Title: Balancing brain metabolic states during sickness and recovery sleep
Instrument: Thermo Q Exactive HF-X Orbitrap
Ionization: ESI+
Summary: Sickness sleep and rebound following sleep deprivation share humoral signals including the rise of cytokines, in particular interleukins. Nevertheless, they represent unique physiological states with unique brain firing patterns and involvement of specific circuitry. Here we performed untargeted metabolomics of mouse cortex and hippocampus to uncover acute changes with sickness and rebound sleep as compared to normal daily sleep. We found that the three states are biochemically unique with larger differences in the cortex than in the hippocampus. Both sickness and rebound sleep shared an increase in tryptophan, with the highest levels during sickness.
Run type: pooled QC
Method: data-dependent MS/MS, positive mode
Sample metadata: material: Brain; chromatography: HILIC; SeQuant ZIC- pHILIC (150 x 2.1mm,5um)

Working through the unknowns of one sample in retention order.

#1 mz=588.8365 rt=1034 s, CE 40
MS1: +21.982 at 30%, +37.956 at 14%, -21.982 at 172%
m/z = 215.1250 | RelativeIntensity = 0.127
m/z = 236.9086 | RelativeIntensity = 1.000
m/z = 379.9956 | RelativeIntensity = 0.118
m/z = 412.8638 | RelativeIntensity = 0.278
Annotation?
Likely inorganic or metal-containing ion. Estimated probability 0.65.

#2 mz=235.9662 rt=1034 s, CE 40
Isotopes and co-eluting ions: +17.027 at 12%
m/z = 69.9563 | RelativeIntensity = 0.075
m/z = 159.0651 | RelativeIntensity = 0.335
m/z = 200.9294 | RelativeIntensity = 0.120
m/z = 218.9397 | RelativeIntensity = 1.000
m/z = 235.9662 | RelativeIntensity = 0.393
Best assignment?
Likely inorganic or metal-containing ion. Estimated probability 0.80.

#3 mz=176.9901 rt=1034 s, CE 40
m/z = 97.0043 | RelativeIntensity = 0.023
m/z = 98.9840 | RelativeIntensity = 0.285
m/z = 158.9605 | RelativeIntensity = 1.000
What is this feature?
Likely inorganic or metal-containing ion. Estimated probability 0.80. The spectrum may be mixed.

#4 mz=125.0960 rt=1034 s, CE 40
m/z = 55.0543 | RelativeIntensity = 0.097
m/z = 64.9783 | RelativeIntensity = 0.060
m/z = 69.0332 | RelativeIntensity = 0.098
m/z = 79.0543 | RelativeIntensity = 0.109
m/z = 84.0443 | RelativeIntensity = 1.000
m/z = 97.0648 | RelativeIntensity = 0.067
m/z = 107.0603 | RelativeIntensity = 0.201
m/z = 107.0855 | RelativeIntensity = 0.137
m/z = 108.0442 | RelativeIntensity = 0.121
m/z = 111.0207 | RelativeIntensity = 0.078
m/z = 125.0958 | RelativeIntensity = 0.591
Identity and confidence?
The ion is C8H13O+. The spectrum may be mixed.

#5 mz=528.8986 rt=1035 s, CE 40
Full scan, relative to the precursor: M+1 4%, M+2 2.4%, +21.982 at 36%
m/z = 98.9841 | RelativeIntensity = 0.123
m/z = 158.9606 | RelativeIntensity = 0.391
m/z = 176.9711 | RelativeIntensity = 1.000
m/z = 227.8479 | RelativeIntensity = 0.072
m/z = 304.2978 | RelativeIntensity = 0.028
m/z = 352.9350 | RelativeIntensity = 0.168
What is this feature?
Likely inorganic or metal-containing ion. Estimated probability 0.80.

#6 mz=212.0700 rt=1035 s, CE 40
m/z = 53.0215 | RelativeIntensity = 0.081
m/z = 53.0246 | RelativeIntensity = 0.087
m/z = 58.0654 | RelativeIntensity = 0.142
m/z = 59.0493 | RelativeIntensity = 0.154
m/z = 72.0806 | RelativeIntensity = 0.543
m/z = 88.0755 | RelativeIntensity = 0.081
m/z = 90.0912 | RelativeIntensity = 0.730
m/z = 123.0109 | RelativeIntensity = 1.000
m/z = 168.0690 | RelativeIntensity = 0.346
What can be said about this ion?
Small ions: 90.0912 C4H12NO+, 88.0755 C4H10NO+, 72.0806 C4H10N+, 59.0493 C3H7O+, 58.0654 C3H8N+. No confident formula. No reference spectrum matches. The spectrum may be mixed.

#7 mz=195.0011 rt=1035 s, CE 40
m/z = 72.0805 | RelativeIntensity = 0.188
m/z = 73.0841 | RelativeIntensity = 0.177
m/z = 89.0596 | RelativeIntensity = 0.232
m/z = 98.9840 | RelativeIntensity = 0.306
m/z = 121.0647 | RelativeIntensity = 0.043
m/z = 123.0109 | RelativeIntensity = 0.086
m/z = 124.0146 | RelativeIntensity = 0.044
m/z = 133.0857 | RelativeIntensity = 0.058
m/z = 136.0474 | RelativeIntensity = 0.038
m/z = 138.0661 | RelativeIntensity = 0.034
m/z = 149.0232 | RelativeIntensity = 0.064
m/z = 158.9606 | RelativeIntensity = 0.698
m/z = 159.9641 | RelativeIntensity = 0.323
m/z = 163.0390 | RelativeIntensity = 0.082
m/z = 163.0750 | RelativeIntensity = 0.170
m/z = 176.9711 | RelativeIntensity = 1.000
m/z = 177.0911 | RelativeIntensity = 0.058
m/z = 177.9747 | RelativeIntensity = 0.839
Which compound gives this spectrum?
The ion is CH10NO6P2+. The selected precursor is its M+1 isotope peak. The spectrum may be mixed.

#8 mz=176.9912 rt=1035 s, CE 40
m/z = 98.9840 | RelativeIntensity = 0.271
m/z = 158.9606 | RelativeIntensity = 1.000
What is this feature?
Likely inorganic or metal-containing ion. Estimated probability 0.80. The spectrum may be mixed.

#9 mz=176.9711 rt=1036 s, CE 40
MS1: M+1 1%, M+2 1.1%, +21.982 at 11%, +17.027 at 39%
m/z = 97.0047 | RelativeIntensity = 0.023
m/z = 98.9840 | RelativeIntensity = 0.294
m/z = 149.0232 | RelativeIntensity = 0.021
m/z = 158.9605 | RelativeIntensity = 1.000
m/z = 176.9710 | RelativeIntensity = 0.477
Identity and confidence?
[M+H]+ of CH6O6P2; a weak lead is Medronic acid, O=P(O)(O)CP(=O)(O)O or something close to it. Likely class: Organic phosphonic acids and derivatives. Estimated probability 0.53.
Ranked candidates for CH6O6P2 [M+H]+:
  47% Medronic acid, O=P(O)(O)CP(=O)(O)O
  53% something else
Peak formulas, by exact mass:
  176.9710 CH7O6P2+ (precursor)
  158.9605 CH5O5P2+

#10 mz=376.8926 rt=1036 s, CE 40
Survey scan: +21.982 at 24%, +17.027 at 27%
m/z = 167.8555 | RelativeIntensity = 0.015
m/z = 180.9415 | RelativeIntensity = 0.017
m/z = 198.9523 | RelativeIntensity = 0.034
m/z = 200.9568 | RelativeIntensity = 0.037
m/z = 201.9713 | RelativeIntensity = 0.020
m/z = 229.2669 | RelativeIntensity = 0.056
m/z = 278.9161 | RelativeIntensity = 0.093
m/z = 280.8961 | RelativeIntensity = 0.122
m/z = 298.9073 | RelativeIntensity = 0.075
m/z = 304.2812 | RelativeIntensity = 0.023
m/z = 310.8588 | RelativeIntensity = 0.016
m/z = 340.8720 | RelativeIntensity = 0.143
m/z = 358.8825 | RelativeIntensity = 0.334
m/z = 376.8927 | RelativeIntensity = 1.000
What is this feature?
Likely inorganic or metal-containing ion. Estimated probability 0.80.

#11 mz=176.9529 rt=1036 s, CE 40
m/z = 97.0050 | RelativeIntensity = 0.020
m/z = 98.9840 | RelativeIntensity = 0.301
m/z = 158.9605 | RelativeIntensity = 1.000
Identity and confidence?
Likely inorganic or metal-containing ion. Estimated probability 0.80. The spectrum may be mixed.

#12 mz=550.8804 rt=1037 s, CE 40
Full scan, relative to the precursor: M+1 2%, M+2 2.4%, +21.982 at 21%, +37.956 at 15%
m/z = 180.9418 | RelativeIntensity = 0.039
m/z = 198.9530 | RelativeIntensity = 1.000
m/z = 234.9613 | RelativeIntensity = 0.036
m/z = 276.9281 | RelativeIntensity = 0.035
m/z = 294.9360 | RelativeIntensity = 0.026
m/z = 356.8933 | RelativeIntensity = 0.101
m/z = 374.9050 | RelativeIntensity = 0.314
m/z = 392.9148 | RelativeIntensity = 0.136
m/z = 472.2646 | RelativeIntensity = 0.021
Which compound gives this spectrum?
Likely inorganic or metal-containing ion. Estimated probability 0.80.

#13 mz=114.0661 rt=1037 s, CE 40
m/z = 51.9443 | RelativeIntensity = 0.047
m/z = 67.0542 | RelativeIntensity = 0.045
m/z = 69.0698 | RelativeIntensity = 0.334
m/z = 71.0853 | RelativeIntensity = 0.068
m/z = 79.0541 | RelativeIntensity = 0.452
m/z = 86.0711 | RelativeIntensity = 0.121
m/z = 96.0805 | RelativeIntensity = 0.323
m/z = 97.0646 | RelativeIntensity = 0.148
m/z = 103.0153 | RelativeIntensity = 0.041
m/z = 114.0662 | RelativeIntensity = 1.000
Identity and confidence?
The ion is C4H8N3O+. This scan alone may not settle the call. The spectrum may be mixed.

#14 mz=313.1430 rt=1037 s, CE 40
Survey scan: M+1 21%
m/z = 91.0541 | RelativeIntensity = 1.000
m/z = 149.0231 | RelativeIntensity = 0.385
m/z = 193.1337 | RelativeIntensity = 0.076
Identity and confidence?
[M+H]+ of C19H20O4; probably Benzyl butyl phthalate, CCCCOC(=O)c1ccccc1C(=O)OCc1ccccc1 or a near isomer. Likely class: Benzene and substituted derivatives. Estimated probability 0.86.
Ranked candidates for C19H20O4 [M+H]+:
  86% Benzyl butyl phthalate, CCCCOC(=O)c1ccccc1C(=O)OCc1ccccc1
  14% something else
Peak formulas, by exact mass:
  149.0231 C8H5O3+
  91.0541 C7H7+

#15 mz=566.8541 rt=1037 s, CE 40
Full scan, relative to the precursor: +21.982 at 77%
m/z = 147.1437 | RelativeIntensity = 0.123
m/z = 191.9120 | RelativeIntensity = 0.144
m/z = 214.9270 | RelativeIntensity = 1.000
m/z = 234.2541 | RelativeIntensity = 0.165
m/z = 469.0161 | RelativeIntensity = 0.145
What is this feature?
Candidate ion formulas, none certain: C10H11BrCl2KN4O12+, score 0.65. Top candidate: [M+K]+ of C10H11BrCl2N4O12. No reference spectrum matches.
